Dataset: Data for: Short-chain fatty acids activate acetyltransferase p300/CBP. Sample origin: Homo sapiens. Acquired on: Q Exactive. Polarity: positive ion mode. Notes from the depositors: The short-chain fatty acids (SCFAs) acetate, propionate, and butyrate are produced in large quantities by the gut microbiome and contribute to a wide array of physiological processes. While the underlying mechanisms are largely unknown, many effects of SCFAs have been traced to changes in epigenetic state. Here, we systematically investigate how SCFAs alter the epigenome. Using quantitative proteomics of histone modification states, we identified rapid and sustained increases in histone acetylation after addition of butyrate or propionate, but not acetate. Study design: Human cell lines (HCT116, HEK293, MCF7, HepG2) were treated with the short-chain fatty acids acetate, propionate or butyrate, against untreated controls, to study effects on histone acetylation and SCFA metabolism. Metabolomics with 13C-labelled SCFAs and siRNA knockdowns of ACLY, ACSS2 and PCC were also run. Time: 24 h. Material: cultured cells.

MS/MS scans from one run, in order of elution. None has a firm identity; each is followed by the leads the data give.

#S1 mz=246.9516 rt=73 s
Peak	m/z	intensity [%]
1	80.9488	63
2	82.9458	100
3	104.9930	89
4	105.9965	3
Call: Likely inorganic or metal-containing ion. This scan alone may not settle the call. Confidence 0.78.

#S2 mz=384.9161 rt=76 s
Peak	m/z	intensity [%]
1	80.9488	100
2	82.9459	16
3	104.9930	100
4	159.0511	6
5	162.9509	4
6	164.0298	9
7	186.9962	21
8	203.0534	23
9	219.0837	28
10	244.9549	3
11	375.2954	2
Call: Probably not a sample metabolite as such: salt cluster ion, C6H9O6Cl2Na6+. Confidence 0.96.

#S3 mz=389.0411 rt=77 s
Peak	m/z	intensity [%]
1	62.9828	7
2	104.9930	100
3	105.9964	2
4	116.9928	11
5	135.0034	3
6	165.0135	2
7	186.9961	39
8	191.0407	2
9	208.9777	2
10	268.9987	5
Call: Tentative formulas, best first: C12H13N4O9S+ (61% of fragment height).

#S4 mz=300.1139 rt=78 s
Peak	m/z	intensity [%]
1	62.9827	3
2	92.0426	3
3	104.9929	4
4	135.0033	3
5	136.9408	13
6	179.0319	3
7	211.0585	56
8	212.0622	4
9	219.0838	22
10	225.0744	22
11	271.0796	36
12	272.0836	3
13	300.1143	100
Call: [M+Na]+ of C12H20O7, probably Triethyl citrate, CCOC(=O)CC(O)(CC(=O)OCC)C(=O)OCC. The selected precursor is its M+1 isotope peak. Confidence 0.82.

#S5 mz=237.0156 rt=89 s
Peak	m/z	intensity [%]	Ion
1	89.0606	3
2	111.0144	100	C5H5NS+•
3	112.0177	4
4	113.0101	3
5	118.1233	3
6	127.0091	28	C5H5NOS+•
7	136.0760	6
8	165.0552	3
9	187.0333	10	C10H7N2S+ loss of H2OS
10	188.0416	6
11	189.0489	23	C10H9N2S+ loss of OS
12	190.0521	2
13	194.1160	2
14	237.0157	19	C10H9N2OS2+ precursor
Call: Likely formula C10H8N2OS2 ([M+H]+, ion C10H9N2OS2+). Confidence 0.82.
Ranked candidates for C10H8N2OS2 [M+H]+: 0.43 2-pyridin-2-ylsulfinylsulfanylpyridine, [O-][S+](Sc1ccccn1)c1ccccn1 | 0.07 1-oxido-2-(pyridin-2-yldisulfanyl)pyridin-1-ium, [O-][n+]1ccccc1SSc1ccccn1 | 0.04 4-pyridin-4-ylsulfinylsulfanylpyridine, O=S(Sc1ccncc1)c1ccncc1 | 0.46 not listed

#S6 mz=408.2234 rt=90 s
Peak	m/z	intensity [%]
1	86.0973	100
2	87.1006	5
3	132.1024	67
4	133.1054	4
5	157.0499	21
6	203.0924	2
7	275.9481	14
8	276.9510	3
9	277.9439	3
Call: Small ions: 132.1024 C6H14NO2+.

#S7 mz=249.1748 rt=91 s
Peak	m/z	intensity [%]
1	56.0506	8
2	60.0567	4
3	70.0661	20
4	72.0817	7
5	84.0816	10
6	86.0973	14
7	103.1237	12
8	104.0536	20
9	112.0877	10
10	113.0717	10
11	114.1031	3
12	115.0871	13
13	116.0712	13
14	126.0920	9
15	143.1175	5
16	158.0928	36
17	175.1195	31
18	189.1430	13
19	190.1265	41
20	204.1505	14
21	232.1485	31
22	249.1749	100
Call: Losses from the precursor: NH3 to 232.1485. Small ions: 115.0871 C5H11N2O+, 114.1031 C5H12N3+, 103.1237 C5H15N2+.
